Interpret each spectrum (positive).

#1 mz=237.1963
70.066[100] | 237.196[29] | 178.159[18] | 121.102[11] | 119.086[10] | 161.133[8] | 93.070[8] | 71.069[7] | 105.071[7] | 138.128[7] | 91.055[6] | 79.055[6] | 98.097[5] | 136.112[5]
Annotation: Likely formula C14H24N2O ([M+H]+, ion C14H25N2O+). tR 1577 s.
Fragment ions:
- m/z 70.066 C4H8N+
- m/z 79.055 C6H7+
- m/z 91.055 C7H7+
- m/z 93.070 C7H9+
- m/z 98.097 C6H12N+
- m/z 105.071 C8H9+
- m/z 119.086 C9H11+
- m/z 121.102 C9H13+
- m/z 136.112 C9H14N+
- m/z 138.128 C9H16N+
- m/z 161.133 C12H17+
- m/z 178.159 C12H20N+
- m/z 237.196 C14H25N2O+ (precursor)

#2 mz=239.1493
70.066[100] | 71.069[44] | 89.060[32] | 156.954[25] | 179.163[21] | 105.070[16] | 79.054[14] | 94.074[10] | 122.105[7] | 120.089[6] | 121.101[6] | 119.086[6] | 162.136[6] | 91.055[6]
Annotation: Small ions: 89.060 C4H9O2+. tR 1578 s.

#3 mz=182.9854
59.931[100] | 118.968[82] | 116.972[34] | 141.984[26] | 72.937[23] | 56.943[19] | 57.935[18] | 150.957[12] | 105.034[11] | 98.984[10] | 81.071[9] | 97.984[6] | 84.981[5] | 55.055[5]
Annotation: Reads as inorganic or metal-containing ion. tR 1580 s.

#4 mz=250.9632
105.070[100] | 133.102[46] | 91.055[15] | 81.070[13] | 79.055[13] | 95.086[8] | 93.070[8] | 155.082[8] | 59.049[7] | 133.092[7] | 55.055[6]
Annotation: Not annotated. tR 1580 s.

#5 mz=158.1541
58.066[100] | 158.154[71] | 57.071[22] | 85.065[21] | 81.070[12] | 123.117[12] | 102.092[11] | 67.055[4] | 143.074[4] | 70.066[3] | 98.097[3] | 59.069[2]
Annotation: [M+H]+ of C9H19NO, probably 2,2,6,6-Tetramethyl-4-piperidinol, CC1(C)CC(O)CC(C)(C)N1. tR 1582 s.
Chance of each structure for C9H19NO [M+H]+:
- 2,2,6,6-Tetramethyl-4-piperidinol, CC1(C)CC(O)CC(C)(C)N1, p=0.76
- something else, p=0.24
Fragment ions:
- m/z 57.071 C4H9+
- m/z 58.066 C3H8N+
- m/z 67.055 C5H7+
- m/z 81.070 C6H9+
- m/z 85.065 C5H9O+
- m/z 102.092 C5H12NO+
- m/z 123.117 C9H15+
- m/z 158.154 C9H20NO+ (precursor)

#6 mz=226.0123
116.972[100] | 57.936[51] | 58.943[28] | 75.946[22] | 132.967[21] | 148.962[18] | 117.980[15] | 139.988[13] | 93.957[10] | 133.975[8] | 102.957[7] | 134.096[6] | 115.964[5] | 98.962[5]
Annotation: Reads as inorganic or metal-containing ion. tR 1583 s.

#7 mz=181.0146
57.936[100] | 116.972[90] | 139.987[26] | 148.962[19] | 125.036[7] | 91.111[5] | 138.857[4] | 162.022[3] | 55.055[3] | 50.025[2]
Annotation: Reads as inorganic or metal-containing ion. tR 1584 s.

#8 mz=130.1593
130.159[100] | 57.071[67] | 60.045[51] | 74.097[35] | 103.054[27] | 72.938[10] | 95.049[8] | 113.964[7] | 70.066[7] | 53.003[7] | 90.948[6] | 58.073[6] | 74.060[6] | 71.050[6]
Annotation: The ion is C8H20N+. tR 1584 s.

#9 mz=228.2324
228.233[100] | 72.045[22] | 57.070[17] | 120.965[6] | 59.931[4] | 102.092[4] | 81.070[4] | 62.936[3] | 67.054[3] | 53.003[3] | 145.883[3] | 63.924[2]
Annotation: Ion formula probably C14H30NO+. tR 1584 s.
Chance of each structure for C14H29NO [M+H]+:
- CC(=O)NCCCCCCCCCC(C)C (in silico), p=0.10
- NN-Dimethyllauramide, CCCCCCCCCCCC(=O)N(C)C, p=0.06
- Tetradecanamide, CCCCCCCCCCCCCC(N)=O, p=0.05
- something else, p=0.79
Fragment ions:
- m/z 57.070 C4H9+
- m/z 67.054 C5H7+
- m/z 72.045 C3H6NO+
- m/z 81.070 C6H9+
- m/z 102.092 C5H12NO+
- m/z 228.233 C14H30NO+ (precursor)

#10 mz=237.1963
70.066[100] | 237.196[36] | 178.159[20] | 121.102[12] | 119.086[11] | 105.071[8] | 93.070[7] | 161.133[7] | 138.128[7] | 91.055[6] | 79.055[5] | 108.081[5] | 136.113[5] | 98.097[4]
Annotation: Likely formula C14H24N2O ([M+H]+, ion C14H25N2O+). tR 1585 s.
Fragment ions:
- m/z 70.066 C4H8N+
- m/z 79.055 C6H7+
- m/z 91.055 C7H7+
- m/z 93.070 C7H9+
- m/z 105.071 C8H9+
- m/z 108.081 C7H10N+
- m/z 119.086 C9H11+
- m/z 121.102 C9H13+
- m/z 136.113 C9H14N+
- m/z 138.128 C9H16N+
- m/z 161.133 C12H17+
- m/z 178.159 C12H20N+
- m/z 237.196 C14H25N2O+ (precursor)

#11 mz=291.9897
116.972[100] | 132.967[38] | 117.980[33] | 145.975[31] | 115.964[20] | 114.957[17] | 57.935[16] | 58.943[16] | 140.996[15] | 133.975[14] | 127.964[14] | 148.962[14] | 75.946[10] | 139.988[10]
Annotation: Reads as inorganic or metal-containing ion. tR 1585 s.

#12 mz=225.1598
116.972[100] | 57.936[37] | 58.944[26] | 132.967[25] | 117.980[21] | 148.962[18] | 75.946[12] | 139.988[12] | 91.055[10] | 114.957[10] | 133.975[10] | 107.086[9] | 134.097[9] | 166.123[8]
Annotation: Small ions: 166.123 C10H16NO+, 134.097 C9H12N+, 107.086 C8H11+, 91.055 C7H7+. tR 1587 s.

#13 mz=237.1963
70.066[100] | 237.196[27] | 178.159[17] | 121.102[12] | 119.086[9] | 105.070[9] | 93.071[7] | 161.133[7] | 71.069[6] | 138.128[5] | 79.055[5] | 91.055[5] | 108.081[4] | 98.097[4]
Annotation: Likely formula C14H24N2O ([M+H]+, ion C14H25N2O+). tR 1588 s.
Fragment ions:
- m/z 70.066 C4H8N+
- m/z 79.055 C6H7+
- m/z 91.055 C7H7+
- m/z 93.071 C7H9+
- m/z 105.070 C8H9+
- m/z 108.081 C7H10N+
- m/z 119.086 C9H11+
- m/z 121.102 C9H13+
- m/z 138.128 C9H16N+
- m/z 161.133 C12H17+
- m/z 178.159 C12H20N+
- m/z 237.196 C14H25N2O+ (precursor)

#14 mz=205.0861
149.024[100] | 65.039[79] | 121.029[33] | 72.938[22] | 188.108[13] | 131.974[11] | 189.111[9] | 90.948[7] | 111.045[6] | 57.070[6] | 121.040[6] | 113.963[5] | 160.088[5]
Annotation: [M+H-H2O]+ of C12H14O4; best candidate, uncertain: Monobutyl phthalate, CCCCOC(=O)c1ccccc1C(=O)O. Class: Benzene and substituted derivatives. tR 1588 s.
Chance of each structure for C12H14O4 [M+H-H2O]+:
- Monobutyl phthalate, CCCCOC(=O)c1ccccc1C(=O)O, p=0.69
- something else, p=0.31
Fragment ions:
- m/z 57.070 C4H9+
- m/z 65.039 C5H5+
- m/z 111.045 C6H7O2+
- m/z 121.029 C7H5O2+
- m/z 149.024 C8H5O3+

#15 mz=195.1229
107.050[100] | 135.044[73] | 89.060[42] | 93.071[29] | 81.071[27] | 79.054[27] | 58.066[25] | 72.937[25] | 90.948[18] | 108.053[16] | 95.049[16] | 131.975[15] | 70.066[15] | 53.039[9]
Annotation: Small ions: 89.060 C4H9O2+, 70.066 C4H8N+, 58.066 C3H8N+. tR 1588 s.

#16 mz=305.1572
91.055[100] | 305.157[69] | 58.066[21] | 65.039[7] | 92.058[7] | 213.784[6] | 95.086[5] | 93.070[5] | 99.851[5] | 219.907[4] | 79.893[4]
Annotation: [M+Na]+ of C12H26O7, probably Hexaethylene glycol, OCCOCCOCCOCCOCCOCCO. Class: Organooxygen compounds. This ion alone may not settle the call. tR 1593 s.
Fragment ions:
- m/z 65.039 C5H5+
- m/z 91.055 C7H7+
- m/z 93.070 C7H9+
- m/z 95.086 C7H11+
- m/z 305.157 C12H26NaO7+ (precursor)

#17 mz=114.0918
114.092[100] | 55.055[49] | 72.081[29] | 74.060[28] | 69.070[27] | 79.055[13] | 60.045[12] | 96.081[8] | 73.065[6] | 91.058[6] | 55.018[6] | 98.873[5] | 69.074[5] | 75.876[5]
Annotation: Likely formula C6H11NO ([M+H]+, ion C6H12NO+). tR 1593 s.
Chance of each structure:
- Caprolactam, OC1=NCCCCC1 as [M+H]+, p=0.49
- beta-Homovaline, CC(C)C(N)CC(=O)O as [M+H-H2O]+, p=0.05
- something else, p=0.46
Fragment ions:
- m/z 55.018 C3H3O+
- m/z 55.055 C4H7+
- m/z 60.045 C2H6NO+
- m/z 69.070 C5H9+
- m/z 72.081 C4H10N+
- m/z 73.065 C4H9O+
- m/z 74.060 C3H8NO+
- m/z 79.055 C6H7+
- m/z 96.081 C6H10N+
- m/z 114.092 C6H12NO+ (precursor)

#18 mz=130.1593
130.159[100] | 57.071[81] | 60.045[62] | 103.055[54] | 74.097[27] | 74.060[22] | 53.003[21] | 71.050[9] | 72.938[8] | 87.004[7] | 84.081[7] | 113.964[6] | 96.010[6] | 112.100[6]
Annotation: The ion is C8H20N+. tR 1595 s.

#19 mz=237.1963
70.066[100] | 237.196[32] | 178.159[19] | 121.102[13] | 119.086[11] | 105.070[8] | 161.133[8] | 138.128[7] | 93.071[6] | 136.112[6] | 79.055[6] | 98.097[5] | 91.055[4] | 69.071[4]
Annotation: Likely formula C14H24N2O ([M+H]+, ion C14H25N2O+). tR 1595 s.
Fragment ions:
- m/z 69.071 C5H9+
- m/z 70.066 C4H8N+
- m/z 79.055 C6H7+
- m/z 91.055 C7H7+
- m/z 93.071 C7H9+
- m/z 98.097 C6H12N+
- m/z 105.070 C8H9+
- m/z 119.086 C9H11+
- m/z 121.102 C9H13+
- m/z 136.112 C9H14N+
- m/z 138.128 C9H16N+
- m/z 161.133 C12H17+
- m/z 178.159 C12H20N+
- m/z 237.196 C14H25N2O+ (precursor)

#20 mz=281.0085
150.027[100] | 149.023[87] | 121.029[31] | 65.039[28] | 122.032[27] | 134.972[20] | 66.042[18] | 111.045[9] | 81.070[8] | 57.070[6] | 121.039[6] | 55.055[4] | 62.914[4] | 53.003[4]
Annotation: Small ions: 57.070 C4H9+. tR 1596 s.

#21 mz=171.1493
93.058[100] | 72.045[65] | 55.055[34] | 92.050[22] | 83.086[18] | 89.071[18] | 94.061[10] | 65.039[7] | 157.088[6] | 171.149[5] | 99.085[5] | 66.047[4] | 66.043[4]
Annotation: Likely formula C9H18N2O ([M+H]+, ion C9H19N2O+). tR 1596 s.
Chance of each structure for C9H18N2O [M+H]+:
- 3-Cyclohexyl-1,1-dimethylurea, CN(C)C(=O)NC1CCCCC1, p=0.35
- something else, p=0.65
Fragment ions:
- m/z 55.055 C4H7+
- m/z 65.039 C5H5+
- m/z 72.045 C3H6NO+
- m/z 83.086 C6H11+
- m/z 89.071 C3H9N2O+
- m/z 92.050 C6H6N+
- m/z 93.058 C6H7N+•
- m/z 171.149 C9H19N2O+ (precursor)

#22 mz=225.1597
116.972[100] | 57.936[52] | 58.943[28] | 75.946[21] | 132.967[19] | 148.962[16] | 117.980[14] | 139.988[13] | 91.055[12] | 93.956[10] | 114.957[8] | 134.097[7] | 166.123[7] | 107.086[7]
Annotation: Small ions: 166.123 C10H16NO+, 134.097 C9H12N+, 107.086 C8H11+, 91.055 C7H7+. tR 1598 s.

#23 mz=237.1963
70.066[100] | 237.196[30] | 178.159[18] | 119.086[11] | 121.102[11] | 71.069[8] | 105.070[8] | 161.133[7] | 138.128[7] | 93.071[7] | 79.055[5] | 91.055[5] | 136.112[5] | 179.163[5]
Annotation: Likely formula C14H24N2O ([M+H]+, ion C14H25N2O+). tR 1598 s.
Fragment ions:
- m/z 70.066 C4H8N+
- m/z 79.055 C6H7+
- m/z 91.055 C7H7+
- m/z 93.071 C7H9+
- m/z 105.070 C8H9+
- m/z 119.086 C9H11+
- m/z 121.102 C9H13+
- m/z 136.112 C9H14N+
- m/z 138.128 C9H16N+
- m/z 161.133 C12H17+
- m/z 178.159 C12H20N+
- m/z 237.196 C14H25N2O+ (precursor)

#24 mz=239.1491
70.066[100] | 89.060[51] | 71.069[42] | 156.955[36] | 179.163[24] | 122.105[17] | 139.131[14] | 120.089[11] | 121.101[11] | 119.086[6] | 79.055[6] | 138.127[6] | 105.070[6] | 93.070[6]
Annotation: Small ions: 89.060 C4H9O2+. tR 1600 s.

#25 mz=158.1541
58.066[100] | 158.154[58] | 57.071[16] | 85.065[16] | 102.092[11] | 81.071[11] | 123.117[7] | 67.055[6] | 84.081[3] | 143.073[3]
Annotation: [M+H]+ of C9H19NO, probably 2,2,6,6-Tetramethyl-4-piperidinol, CC1(C)CC(O)CC(C)(C)N1. tR 1604 s.
Chance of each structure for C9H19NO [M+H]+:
- 2,2,6,6-Tetramethyl-4-piperidinol, CC1(C)CC(O)CC(C)(C)N1, p=0.76
- something else, p=0.24
Fragment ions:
- m/z 57.071 C4H9+
- m/z 58.066 C3H8N+
- m/z 67.055 C5H7+
- m/z 81.071 C6H9+
- m/z 85.065 C5H9O+
- m/z 102.092 C5H12NO+
- m/z 123.117 C9H15+
- m/z 158.154 C9H20NO+ (precursor)

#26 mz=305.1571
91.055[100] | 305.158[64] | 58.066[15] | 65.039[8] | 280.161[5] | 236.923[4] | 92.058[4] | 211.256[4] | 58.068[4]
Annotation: [M+Na]+ of C12H26O7, probably Hexaethylene glycol, OCCOCCOCCOCCOCCOCCO. Class: Organooxygen compounds. This ion alone may not settle the call. tR 1604 s.
Fragment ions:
- m/z 65.039 C5H5+
- m/z 91.055 C7H7+
- m/z 305.158 C12H26NaO7+ (precursor)

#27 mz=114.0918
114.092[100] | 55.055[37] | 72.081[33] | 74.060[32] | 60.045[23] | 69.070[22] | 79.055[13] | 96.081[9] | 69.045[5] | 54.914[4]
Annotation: [M+H]+ of C6H11NO; best candidate, uncertain: Caprolactam, OC1=NCCCCC1. tR 1604 s.
Chance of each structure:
- Caprolactam, OC1=NCCCCC1 as [M+H]+, p=0.50
- beta-Homovaline, CC(C)C(N)CC(=O)O as [M+H-H2O]+, p=0.05
- something else, p=0.45
Fragment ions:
- m/z 55.055 C4H7+
- m/z 60.045 C2H6NO+
- m/z 69.070 C5H9+
- m/z 72.081 C4H10N+
- m/z 74.060 C3H8NO+
- m/z 79.055 C6H7+
- m/z 96.081 C6H10N+
- m/z 114.092 C6H12NO+ (precursor)

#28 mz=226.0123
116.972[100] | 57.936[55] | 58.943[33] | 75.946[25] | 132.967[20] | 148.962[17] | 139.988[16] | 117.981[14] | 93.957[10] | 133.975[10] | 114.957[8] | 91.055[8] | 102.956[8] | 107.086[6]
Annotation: Reads as inorganic or metal-containing ion. tR 1606 s.

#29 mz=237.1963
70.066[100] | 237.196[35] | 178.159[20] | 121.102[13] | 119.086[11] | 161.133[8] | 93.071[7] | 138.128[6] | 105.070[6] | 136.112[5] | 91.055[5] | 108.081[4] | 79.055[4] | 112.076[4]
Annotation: Likely formula C14H24N2O ([M+H]+, ion C14H25N2O+). tR 1607 s.
Fragment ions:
- m/z 70.066 C4H8N+
- m/z 79.055 C6H7+
- m/z 91.055 C7H7+
- m/z 93.071 C7H9+
- m/z 105.070 C8H9+
- m/z 108.081 C7H10N+
- m/z 112.076 C6H10NO+
- m/z 119.086 C9H11+
- m/z 121.102 C9H13+
- m/z 136.112 C9H14N+
- m/z 138.128 C9H16N+
- m/z 161.133 C12H17+
- m/z 178.159 C12H20N+
- m/z 237.196 C14H25N2O+ (precursor)

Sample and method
Instrument: Thermo-Fisher Q-Orbitrap MS/MS
Preparation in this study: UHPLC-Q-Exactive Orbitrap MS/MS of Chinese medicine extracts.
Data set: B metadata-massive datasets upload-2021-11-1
